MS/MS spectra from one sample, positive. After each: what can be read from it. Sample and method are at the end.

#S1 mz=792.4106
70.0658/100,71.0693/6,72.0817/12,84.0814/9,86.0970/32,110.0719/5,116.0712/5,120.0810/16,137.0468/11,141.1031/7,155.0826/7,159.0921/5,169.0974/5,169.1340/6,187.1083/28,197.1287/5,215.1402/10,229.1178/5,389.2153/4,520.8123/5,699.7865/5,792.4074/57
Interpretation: By mass alone: 169.1340 C9H17N2O+, 169.0974 C8H13N2O2+, 159.0921 C10H11N2+, 120.0810 C8H10N+, 110.0719 C5H8N3+, 86.0970 C5H12N+, 84.0814 C5H10N+, 70.0658 C4H8N+. Often a marker: 120.0810 (phenylalanine immonium), 86.0970 (leucine or isoleucine immonium), 70.0658 (proline immonium); isomers are possible. Retention time: 8.5 min.

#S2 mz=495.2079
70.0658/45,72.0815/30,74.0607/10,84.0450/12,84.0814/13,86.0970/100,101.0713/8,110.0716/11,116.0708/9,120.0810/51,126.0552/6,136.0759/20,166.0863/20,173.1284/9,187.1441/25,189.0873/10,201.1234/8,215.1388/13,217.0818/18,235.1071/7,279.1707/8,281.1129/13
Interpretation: By mass alone: 136.0759 C8H10NO+, 126.0552 C6H8NO2+, 120.0810 C8H10N+, 116.0708 C5H10NO2+, 110.0716 C5H8N3+, 101.0713 C4H9N2O+, 86.0970 C5H12N+, 84.0814 C5H10N+, 84.0450 C4H6NO+, 74.0607 C3H8NO+, 72.0815 C4H10N+, 70.0658 C4H8N+. Often a marker: 136.0759 (tyrosine immonium), 120.0810 (phenylalanine immonium), 86.0970 (leucine or isoleucine immonium); isomers are possible. Retention time: 8.2 min.

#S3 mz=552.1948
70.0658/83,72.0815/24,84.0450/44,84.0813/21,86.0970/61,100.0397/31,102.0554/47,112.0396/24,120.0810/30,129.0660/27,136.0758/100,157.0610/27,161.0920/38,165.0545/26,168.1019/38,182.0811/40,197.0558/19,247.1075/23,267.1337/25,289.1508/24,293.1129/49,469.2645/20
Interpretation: Tentative formulas, best first: C26H31N3NaO9+ (score 0.18, explains 100%). By mass alone: 161.0920 C6H13N2O3+, 157.0610 C6H9N2O3+, 136.0758 C8H10NO+, 129.0660 C5H9N2O2+, 120.0810 C8H10N+, 112.0396 C5H6NO2+, 102.0554 C4H8NO2+, 100.0397 C4H6NO2+, 86.0970 C5H12N+, 84.0813 C5H10N+, 84.0450 C4H6NO+, 72.0815 C4H10N+, 70.0658 C4H8N+. Often a marker: 136.0758 (tyrosine immonium), 120.0810 (phenylalanine immonium), 86.0970 (leucine or isoleucine immonium); isomers are possible. Retention time: 8.5 min.

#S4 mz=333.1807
70.0658/92 C4H8N+,72.0814/65 C4H10N+,82.0657/18 C5H8N+,84.0450/28 C4H6NO+,84.0814/50 C5H10N+,86.0970/100 C5H12N+,88.0400/16 C3H6NO2+,98.0605/15 C5H8NO+,110.0717/24,116.0707/24 C5H10NO2+,120.0810/32 C8H10N+,124.0758/16 C7H10NO+,128.0707/40 C6H10NO2+,132.0810/16 C9H10N+,136.0758/41 C8H10NO+,142.0863/25 C7H12NO2+,146.0602/30 C9H8NO+,156.0655/23 C7H10NO3+,174.1127/30 C8H16NO3+,188.0704/34 C11H10NO2+,269.1501/16 C13H21N2O4+ (C5H4 lost),287.1059/47
Interpretation: Tentative composition C18H25N2O4+. Retention time: 8.2 min.

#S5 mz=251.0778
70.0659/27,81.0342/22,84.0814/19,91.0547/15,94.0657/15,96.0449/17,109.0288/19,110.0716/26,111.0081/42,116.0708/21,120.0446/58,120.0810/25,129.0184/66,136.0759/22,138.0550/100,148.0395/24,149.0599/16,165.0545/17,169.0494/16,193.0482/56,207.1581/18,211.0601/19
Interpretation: Tentative formulas, best first: C10H11N4O4+ (score 0.30, explains 87%). By mass alone: 138.0550 C7H8NO2+, 136.0759 C8H10NO+, 129.0184 C5H5O4+, 120.0810 C8H10N+, 116.0708 C5H10NO2+, 110.0716 C5H8N3+, 109.0288 C6H5O2+, 96.0449 C5H6NO+, 94.0657 C6H8N+, 91.0547 C7H7+, 81.0342 C5H5O+. Often a marker: 136.0759 (tyrosine immonium), 120.0810 (phenylalanine immonium), 110.0716 (histidine immonium); isomers are possible. Retention time: 8.3 min.

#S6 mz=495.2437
70.0658/37 C4H8N+,72.0815/16 C4H10N+,74.0608/8 C3H8NO+,84.0450/10 C4H6NO+,84.0813/14 C5H10N+,86.0970/100 C5H12N+,87.1005/6,110.0717/11 C5H8N3+,116.0709/9 C5H10NO2+,120.0810/43 C8H10N+,132.0812/7 C9H10N+,132.1018/7 C6H14NO2+,136.0759/8 C8H10NO+,146.0601/6 C9H8NO+,166.0863/9 C9H12NO2+,171.0765/7 C7H11N2O3+,189.0872/6 C7H13N2O4+,201.1237/7 C9H17N2O3+,217.0817/14 C8H13N2O5+,235.1072/8,279.1713/7 C15H23N2O3+,281.1124/10
Interpretation: Tentative composition C23H35N4O8+. Retention time: 8.3 min.

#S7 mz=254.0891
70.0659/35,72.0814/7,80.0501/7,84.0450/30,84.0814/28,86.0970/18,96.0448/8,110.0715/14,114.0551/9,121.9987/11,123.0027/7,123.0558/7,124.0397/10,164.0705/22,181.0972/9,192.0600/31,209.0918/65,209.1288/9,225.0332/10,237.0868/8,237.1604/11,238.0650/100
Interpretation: By mass alone: 124.0397 C6H6NO2+, 123.0558 C6H7N2O+, 114.0551 C5H8NO2+, 110.0715 C5H8N3+, 96.0448 C5H6NO+, 86.0970 C5H12N+, 84.0814 C5H10N+, 84.0450 C4H6NO+, 80.0501 C5H6N+, 72.0814 C4H10N+. Often a marker: 86.0970 (leucine or isoleucine immonium), 84.0814 (lysine or pipecolate immonium), 84.0450 (glutamate or glutamine fragment); isomers are possible. Retention time: 8.1 min.

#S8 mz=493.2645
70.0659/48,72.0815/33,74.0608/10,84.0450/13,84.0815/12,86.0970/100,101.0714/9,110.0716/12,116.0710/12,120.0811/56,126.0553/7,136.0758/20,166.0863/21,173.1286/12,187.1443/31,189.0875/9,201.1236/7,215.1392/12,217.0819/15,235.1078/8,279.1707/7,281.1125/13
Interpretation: By mass alone: 173.1286 C8H17N2O2+, 136.0758 C8H10NO+, 126.0553 C6H8NO2+, 120.0811 C8H10N+, 116.0710 C5H10NO2+, 110.0716 C5H8N3+, 101.0714 C4H9N2O+, 86.0970 C5H12N+, 84.0815 C5H10N+, 84.0450 C4H6NO+. Often a marker: 136.0758 (tyrosine immonium), 120.0811 (phenylalanine immonium), 86.0970 (leucine or isoleucine immonium); isomers are possible. Retention time: 8.2 min.

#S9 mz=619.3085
70.0659/100 C4H8N+,72.0815/18 C4H10N+,83.0609/22 C4H7N2+,84.0450/16 C4H6NO+,84.0813/15 C5H10N+,86.0970/46 C5H12N+,102.0555/8 C4H8NO2+,110.0719/8 C5H8N3+,116.0709/7 C5H10NO2+,120.0810/93 C8H10N+,132.1022/8 C6H14NO2+,159.0918/6 C10H11N2+,180.1132/19 C9H14N3O+,181.0969/16 C9H13N2O2+,201.1229/9,208.1082/28 C10H14N3O2+,209.0918/13 C10H13N2O3+,229.1547/18 C11H21N2O3+,247.1284/8,263.1029/17 C13H15N2O4+,471.1883/15 C23H27N4O7+,601.2964/26
Interpretation: Likely formula C29H42N6O9 ([M+H]+, ion C29H43N6O9+). Retention time: 8.3 min.

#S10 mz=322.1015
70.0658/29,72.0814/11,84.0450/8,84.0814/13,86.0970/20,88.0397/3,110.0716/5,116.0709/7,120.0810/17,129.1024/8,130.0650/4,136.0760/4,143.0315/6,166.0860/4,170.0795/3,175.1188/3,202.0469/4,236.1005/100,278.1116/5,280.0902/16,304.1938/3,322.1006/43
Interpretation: By mass alone: 129.1024 C6H13N2O+, 120.0810 C8H10N+, 116.0709 C5H10NO2+, 110.0716 C5H8N3+, 86.0970 C5H12N+, 84.0814 C5H10N+, 84.0450 C4H6NO+, 72.0814 C4H10N+, 70.0658 C4H8N+. Often a marker: 120.0810 (phenylalanine immonium), 86.0970 (leucine or isoleucine immonium), 70.0658 (proline immonium); isomers are possible. Retention time: 8.2 min.

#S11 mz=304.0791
70.0658/26 C4H8N+,72.0814/16 C4H10N+,84.0450/23 C4H6NO+,84.0814/24 C5H10N+,86.0970/22 C5H12N+,88.0400/11 C3H6NO2+,130.0500/11 C5H8NO3+,130.0655/10 C9H8N+,134.0600/22 C8H8NO+,141.0159/24 C4H6NaO4+,146.0601/100 C9H8NO+,146.0799/15,152.0706/53 C8H10NO2+,154.1226/35,158.0600/30 C10H8NO+,159.0619/12,204.0632/12 C9H11NNaO3+,205.0665/26,214.1216/10,237.0864/14,287.1029/15,287.1848/20
Interpretation: [M+Na]+ of C13H15NO6, probably O=C(O)CCC(=O)NC(Cc1ccc(O)cc1)C(=O)O. Likely class: Carboxylic acids and derivatives. This ion alone may not settle the call. Retention time: 8.6 min.

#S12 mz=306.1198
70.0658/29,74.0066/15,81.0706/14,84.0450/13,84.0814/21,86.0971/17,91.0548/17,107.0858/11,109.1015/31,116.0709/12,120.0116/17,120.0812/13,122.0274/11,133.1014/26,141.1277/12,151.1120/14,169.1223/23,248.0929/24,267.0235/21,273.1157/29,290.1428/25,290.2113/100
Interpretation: By mass alone: 169.1223 C10H17O2+, 151.1120 C10H15O+, 141.1277 C9H17O+, 133.1014 C10H13+, 120.0812 C8H10N+, 116.0709 C5H10NO2+, 109.1015 C8H13+, 107.0858 C8H11+, 91.0548 C7H7+, 86.0971 C5H12N+, 84.0814 C5H10N+, 84.0450 C4H6NO+, 70.0658 C4H8N+. Often a marker: 91.0548 (benzyl or tropylium), 86.0971 (leucine or isoleucine immonium), 84.0814 (lysine or pipecolate immonium); isomers are possible. Retention time: 8.5 min.

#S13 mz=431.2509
70.0659/47 C4H8N+,72.0815/20 C4H10N+,84.0450/10 C4H6NO+,84.0814/12 C5H10N+,86.0970/100 C5H12N+,87.1003/14,102.0554/9 C4H8NO2+,110.0715/11 C5H8N3+,116.0709/12 C5H10NO2+,120.0810/17 C8H10N+,132.1020/8 C6H14NO2+,137.0710/23 C7H9N2O+,143.1180/15 C7H15N2O+,144.1214/7,157.1338/7 C8H17N2O+,159.0922/8 C10H11N2+,182.1291/8 C9H16N3O+,183.1130/8 C9H15N2O2+,188.0708/14 C11H10NO2+,215.1388/7 C10H19N2O3+,228.1345/12 C10H18N3O3+,244.1370/6
Interpretation: Tentative composition C19H35N4O7+. This scan alone may not settle the call. Retention time: 8.1 min.

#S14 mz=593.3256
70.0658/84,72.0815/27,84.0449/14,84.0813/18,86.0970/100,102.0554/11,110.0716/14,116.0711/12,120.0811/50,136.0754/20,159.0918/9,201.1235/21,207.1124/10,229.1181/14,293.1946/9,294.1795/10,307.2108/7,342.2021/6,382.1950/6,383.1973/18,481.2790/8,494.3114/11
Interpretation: By mass alone: 159.0918 C10H11N2+, 120.0811 C8H10N+, 116.0711 C5H10NO2+, 110.0716 C5H8N3+, 102.0554 C4H8NO2+, 86.0970 C5H12N+, 84.0813 C5H10N+, 84.0449 C4H6NO+, 70.0658 C4H8N+. Often a marker: 120.0811 (phenylalanine immonium), 86.0970 (leucine or isoleucine immonium), 84.0813 (lysine or pipecolate immonium); isomers are possible. Retention time: 8.3 min.

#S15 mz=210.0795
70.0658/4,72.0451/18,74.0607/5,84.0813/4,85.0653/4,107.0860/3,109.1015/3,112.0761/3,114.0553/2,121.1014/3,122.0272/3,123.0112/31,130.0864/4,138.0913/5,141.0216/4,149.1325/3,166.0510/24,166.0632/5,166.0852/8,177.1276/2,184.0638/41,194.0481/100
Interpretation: Tentative formulas, best first: C7H16NO4S+ (score 0.87, explains 69%). The first would be C7H15NO4S as [M+H]+. If C7H16NO4S+: main product ions: 194.0481 C6H12NO4S+, 184.0638 C5H14NO4S+, 130.0864 C6H12NO2+, 123.0112 C3H7O3S+, 85.0653 C5H9O+, 84.0813 C5H10N+, 74.0607 C3H8NO+, 72.0451 C3H6NO+. Retention time: 8.4 min.

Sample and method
Source: Streptomyces clavuligerus
MS platform: Q Exactive
Genotype: nocE overexpression
Extract: methanol
Data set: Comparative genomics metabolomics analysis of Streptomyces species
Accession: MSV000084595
